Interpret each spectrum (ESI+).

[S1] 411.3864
- over 50%: 109.103 [C8H13+]
- 15 to 50%: 159.118 [C12H15+] 395.372 161.134 [C12H17+] 173.134 [C13H17+]
- 4 to 15%: 95.088 199.154 107.087 [C8H11+] 213.166 255.213 145.102 [C11H13+] 133.104 81.071 [C6H9+] 147.117 [C11H15+]
Likely formula C26H50O3 ([M+H]+, ion C26H51O3+). A better scan would help confirm this. Eluted at 557 s.

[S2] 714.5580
- over 50%: 262.255 [C18H32N+]
- 15 to 50%: 516.482 [C34H62NO2+] 263.260 534.493 [C34H64NO3+] 250.255 [C17H32N+]
- 4 to 15%: 280.266 [C18H34NO+] 517.486 504.481 [C33H62NO2+] 115.076 [C6H11O2+] 696.546 [C40H74NO8+ (H2O lost)] 535.499 272.260 [C16H34NO2+] 117.091 [C6H13O2+] 518.495 [C34H64NO2+]
Tentatively the lipid HexCer 34:2;O3 (C40H75NO9, [M+H]+). Eluted at 559 s.

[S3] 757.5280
- over 50%: 757.527 [C42H75N2NaO6P+ (precursor)]
- up to 4%: 505.340 117.092 [C6H13O2+] 175.135 563.383 447.297 389.256 621.422 679.468 755.571 184.075 233.177 737.511 186.126
Ion formula probably C42H75N2NaO6P+. Another ion of the same compound would help confirm this. Eluted at 563 s.

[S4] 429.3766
- over 50%: 429.377 [C29H49O2+ (precursor)]
- 15 to 50%: 411.367 [C29H47O+ (H2O lost)] 175.113 [C12H15O+]
- 4 to 15%: 159.118 [C12H15+] 95.087 [C7H11+] 393.355 [C29H45+ (2 H2O lost)] 412.370 157.103 [C12H13+] 135.118 [C10H15+] 147.119 [C11H15+] 81.072 109.102 [C8H13+] 163.113 [C11H15O+] 133.103 [C10H13+]
Likely formula C29H48O2 ([M+H]+, ion C29H49O2+). A better scan would help confirm this. Eluted at 564 s.
Chance of each structure for C29H48O2 [M+H]+: CCC(CCC(C)C1CCC2C3C(=O)C=C4CC(O)CCC4(C)C3CCC12C)C(C)C (0.22); CCC(CCC(C)C1CCC2C3C(C=O)=C4CC(O)CCC4(C)C3CCC12C)C(C)C (0.06); Stigmastane-3,6-dione, CCC(CCC(C)C1CCC2C3CC(=O)C4CC(=O)CCC4(C)C3CCC12C)C(C)C (0.03); other (0.69)

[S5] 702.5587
- over 50%: 250.255 [C17H32N+]
- 15 to 50%: 504.480 [C33H62NO2+] 264.271 [C18H34N+] 238.256 [C16H32N+] 522.494 [C33H64NO3+] 251.258
- 4 to 15%: 268.265 [C17H34NO+] 262.255 [C18H32N+] 505.486 492.481 [C32H62NO2+] 684.546 [C39H74NO8+ (H2O lost)] 365.136 263.258 523.499
Likely formula C39H75NO9 ([M+H]+, ion C39H76NO9+). Eluted at 569 s.

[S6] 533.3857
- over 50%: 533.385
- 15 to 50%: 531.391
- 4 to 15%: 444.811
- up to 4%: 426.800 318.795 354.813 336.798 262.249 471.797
Ion formula probably C30H54NaO6+. Another ion of the same compound would help confirm this. Eluted at 570 s.

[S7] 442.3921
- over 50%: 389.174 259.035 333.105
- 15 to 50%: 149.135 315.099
Ion formula probably C26H52NO4+. A better scan would help confirm this. Much of the strong signal is not assigned to this ion. Eluted at 573 s.

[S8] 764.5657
- over 50%: 175.135 [C9H19O3+] 108.087 117.092 [C6H13O2+] 115.076 [C6H11O2+]
- 15 to 50%: 233.176 [C12H25O4+] 87.045 [C4H7O2+] 157.123 [C9H17O2+] 137.107 99.082 [C6H11O+] 166.130 176.138 367.271
- 4 to 15%: 291.219 159.140 [C9H19O2+]
Ion formula probably C44H79NO7P+. A better scan would help confirm this. Eluted at 578 s.

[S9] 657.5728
- over 50%: 339.292 [C21H39O3+] 603.540 [C39H71O4+ (3 H2O lost)]
- 15 to 50%: 604.543 340.295
- 4 to 15%: 265.255 [C18H33O+] 605.544
Ion formula probably C39H77O7+. Eluted at 581 s.

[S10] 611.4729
- over 50%: 423.366 [C30H47O+]
- 15 to 50%: 424.370
- 4 to 15%: 609.345
Likely formula C39H62O5 ([M+H]+, ion C39H63O5+). Eluted at 581 s.

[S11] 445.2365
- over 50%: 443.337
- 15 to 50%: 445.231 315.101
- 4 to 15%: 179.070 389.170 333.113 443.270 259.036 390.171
Ion formula probably C20H39NaO7P+. Eluted at 583 s.

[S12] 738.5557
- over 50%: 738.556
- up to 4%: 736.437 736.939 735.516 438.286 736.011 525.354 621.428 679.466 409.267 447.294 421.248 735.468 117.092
Ion formula probably C40H77NNaO9+. Another ion of the same compound would help confirm this. Eluted at 586 s.

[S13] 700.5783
- over 50%: 264.270 [C18H34N+]
- 15 to 50%: 265.274 520.513 [C34H66NO2+]
- 4 to 15%: 282.281 [C18H36NO+] 252.270 [C17H34N+] 682.567 [C40H76NO7+ (H2O lost)] 521.515 502.503 [C34H64NO+]
Tentatively the lipid HexCer 34:1;O2 (C40H77NO8, [M+H]+). Eluted at 597 s.

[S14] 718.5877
- over 50%: 538.523 [C34H68NO3+]
- 15 to 50%: 539.528 556.534 [C34H70NO4+] 284.296 [C18H38NO+]
- 4 to 15%: 266.286 [C18H36N+] 557.538 272.259 [C16H34NO2+] 520.515 [C34H66NO2+] 540.531 285.298 521.516
Tentatively the lipid HexCer 34:0;O3 (C40H79NO9, [M+H]+). Eluted at 599 s.

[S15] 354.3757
- over 50%: 354.375 [C23H48NO+ (precursor)]
- 4 to 15%: 102.092 [C5H12NO+]
- up to 4%: 88.078 [C4H10NO+] 74.063 116.108 [C6H14NO+] 85.103 [C6H13+]
Likely formula C23H47NO ([M+H]+, ion C23H48NO+). Class: Fatty Acyls. Eluted at 605 s.
Chance of each structure for C23H47NO [M+H]+: N,N-dimethylhenicosanamide, CCCCCCCCCCCCCCCCCCCCC(=O)N(C)C (0.07); tricosanamide, CCCCCCCCCCCCCCCCCCCCCCC(N)=O (0.06); N-methyldocosanamide, CCCCCCCCCCCCCCCCCCCCCC(=O)NC (0.04); other (0.83)

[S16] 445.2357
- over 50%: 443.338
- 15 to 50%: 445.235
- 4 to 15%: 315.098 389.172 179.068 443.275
Ion formula probably C20H39NaO7P+. A better scan would help confirm this. Much of the strong signal is not assigned to this ion. Eluted at 607 s.

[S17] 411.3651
- over 50%: 411.365 [C29H47O+ (precursor)]
- 4 to 15%: 81.072 [C6H9+] 157.102 [C12H13+] 161.131 [C12H17+] 93.070 [C7H9+] 107.048 [C7H7O+]
- up to 4%: 147.118 [C11H15+] 107.085 [C8H11+] 177.165 [C13H21+] 95.086 [C7H11+]
[M+H]+ of C29H46O; a weak lead is Stigmasta-3,5-dien-7-one, CCC(CCC(C)C1CCC2C3C(=O)C=C4C=CCCC4(C)C3CCC12C)C(C)C or something close to it. Class: Steroids and steroid derivatives. Eluted at 609 s.
Chance of each structure for C29H46O [M+H]+: Stigmasta-3,5-dien-7-one, CCC(CCC(C)C1CCC2C3C(=O)C=C4C=CCCC4(C)C3CCC12C)C(C)C (0.38); Stigmasta-4,6-dien-3-one, CCC(CCC(C)C1CCC2C3C=CC4=CC(=O)CCC4(C)C3CCC12C)C(C)C (0.14); CCC(CCC(C)C1CCC2C3CC(=O)C4=CC=CCC4(C)C3CCC12C)C(C)C (0.04); other (0.44)

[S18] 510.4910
- over 50%: 264.270 [C18H34N+] 236.238 [C16H30N+]
- 15 to 50%: 265.273 282.280 [C18H36NO+] 237.241
- 4 to 15%: 254.248 [C16H32NO+] 252.270 [C17H34N+] 224.239 [C15H30N+]
Tentatively the lipid Cer 32:1;O2 (C32H63NO3, [M+H]+). Eluted at 617 s.

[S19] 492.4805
- over 50%: 264.270 [C18H34N+] 236.238 [C16H30N+]
- 15 to 50%: 265.274 237.242 254.248 [C16H32NO+]
- 4 to 15%: 282.280 [C18H36NO+] 252.270 [C17H34N+] 224.238 [C15H30N+] 336.802 283.286
Tentatively the lipid Cer 32:1;O2 (C32H63NO3, [M+H-H2O]+). Eluted at 617 s.

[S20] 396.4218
- over 50%: 396.422 [C26H54NO+ (precursor)]
- 4 to 15%: 172.171 [C10H22NO+] 200.202 [C12H26NO+]
- up to 4%: 145.101 284.298 228.231 [C14H30NO+] 157.101 95.087 [C7H11+] 256.259 107.087 [C8H11+] 149.132 [C11H17+] 261.256 161.096 159.114
Ion formula probably C26H54NO+. Eluted at 618 s.

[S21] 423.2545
- over 50%: 180.990 [C4H6O6P+]
- 15 to 50%: 152.996 [C3H6O5P+] 162.979 [C4H4O5P+] 198.999 [C4H8O7P+]
- 4 to 15%: 134.985 [C3H4O4P+] 237.049 [C8H14O6P+] 181.991 180.962 133.094
Likely formula C20H39O7P ([M+H]+, ion C20H40O7P+). A better scan would help confirm this. Eluted at 621 s.
Chance of each structure for C20H39O7P [M+H]+: dibutyl 2-dibutoxyphosphorylbutanedioate, CCCCOC(=O)CC(C(=O)OCCCC)P(=O)(OCCCC)OCCCC (0.26); (1,4-dioctoxy-1,4-dioxobutan-2-yl)phosphonic acid, CCCCCCCCOC(=O)CC(C(=O)OCCCCCCCC)P(=O)(O)O (0.10); other (0.64)

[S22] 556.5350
- over 50%: 264.271 [C18H34N+]
- 15 to 50%: 252.270 [C17H34N+] 282.283 265.274
- 4 to 15%: 518.498 538.524 [C34H68NO3+ (H2O lost)] 536.515 300.293 [C18H38NO2+] 253.272 506.498 [C33H64NO2+ (CH6O2 lost)]
Tentatively the lipid Cer 34:0;O3 (C34H69NO4, [M+H]+). Eluted at 627 s.

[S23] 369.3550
- over 50%: 147.118 [C11H15+] 161.135
- 15 to 50%: 369.356 135.118 [C10H15+] 109.102 [C8H13+] 95.087 [C7H11+] 175.150 [C13H19+] 133.102 [C10H13+] 149.134 [C11H17+] 123.118 [C9H15+] 107.087 [C8H11+] 121.103 [C9H13+] 119.087 [C9H11+] 105.071 [C8H9+]
Likely formula C27H48O2 ([M+H-2H2O]+, ion C27H45+). Class: Steroids and steroid derivatives. A better scan would help confirm this. Eluted at 628 s.
Chance of each structure for C27H48O2 [M+H-2H2O]+: 5-beta-cholestan-3-beta,6-beta-diol, CC(C)CCCC(C)C1CCC2C3CC(O)C4CC(O)CCC4(C)C3CCC12C (0.10); CC(C)CCCC(C)C1CCC2C3CCC4CC(O)CC(O)C4(C)C3CCC12C (0.05); 5beta-cholestane-3alpha,7alpha-diol, CC(C)CCCC(C)C1CCC2C3C(O)CC4CC(O)CCC4(C)C3CCC12C (0.04); 5alpha-Hydroxycholesterol, CC(C)CCCC(C)C1CCC2C3CCC4(O)CC(O)CCC4(C)C3CCC12C (0.04); other (0.77)

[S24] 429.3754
- over 50%: 165.092 [C10H13O2+]
- 4 to 15%: 164.084 191.107 [C12H15O2+] 177.091 [C11H13O2+] 163.113 [C11H15O+] 205.124 [C13H17O2+] 166.094 429.378 149.097 [C10H13O+] 137.096 [C9H13O+] 136.089
Ion formula probably C29H49O2+. Class: Prenol lipids. Eluted at 638 s.
Chance of each structure for C29H48O2 [M+H]+: C=C(C)CCCC(C)CCCC(C)CCCC1(C)CCc2c(C)c(O)c(C)c(C)c2O1 (0.24); other (0.76)

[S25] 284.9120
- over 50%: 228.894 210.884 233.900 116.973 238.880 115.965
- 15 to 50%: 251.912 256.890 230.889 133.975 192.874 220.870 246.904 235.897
Reads as inorganic or metal-containing ion. Eluted at 643 s.

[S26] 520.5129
- over 50%: 264.270 [C18H34N+]
- 15 to 50%: 265.273 282.281 [C18H36NO+]
- 4 to 15%: 252.270 [C17H34N+]
Likely the lipid Cer 34:1;O2 (C34H67NO3, [M+H-H2O]+). Eluted at 649 s.

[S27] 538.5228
- over 50%: 264.270 [C18H34N+]
- 15 to 50%: 265.273 282.281 [C18H36NO+]
- 4 to 15%: 252.270 [C17H34N+]
Tentatively the lipid Cer 34:1;O2 (C34H67NO3, [M+H]+). A better scan would help confirm this. Eluted at 651 s.

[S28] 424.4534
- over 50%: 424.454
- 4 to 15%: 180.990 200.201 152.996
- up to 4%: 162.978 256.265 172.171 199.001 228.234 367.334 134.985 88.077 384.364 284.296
The ion is C28H58NO+. A better scan would help confirm this. Eluted at 653 s.

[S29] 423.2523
- over 50%: 180.991 [C4H6O6P+]
- 15 to 50%: 152.995 [C3H6O5P+] 162.981 [C4H4O5P+]
- 4 to 15%: 199.003 134.985 [C3H4O4P+] 153.996
[M+H]+ of C20H39O7P; best candidate, uncertain: dibutyl 2-dibutoxyphosphorylbutanedioate, CCCCOC(=O)CC(C(=O)OCCCC)P(=O)(OCCCC)OCCCC. A better scan would help confirm this. Eluted at 659 s.
Chance of each structure for C20H39O7P [M+H]+: dibutyl 2-dibutoxyphosphorylbutanedioate, CCCCOC(=O)CC(C(=O)OCCCC)P(=O)(OCCCC)OCCCC (0.56); other (0.44)

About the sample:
Sample origin: Homo sapiens
MS platform: maXis
Preparation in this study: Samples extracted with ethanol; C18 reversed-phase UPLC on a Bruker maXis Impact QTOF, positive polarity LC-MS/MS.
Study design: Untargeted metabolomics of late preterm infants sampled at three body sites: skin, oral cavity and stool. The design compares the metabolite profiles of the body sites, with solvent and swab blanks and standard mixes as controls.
Run details: clinical group: healthy late preterm infant; method: C18 RP-UPLC maXis Impact positive mode; material: feces
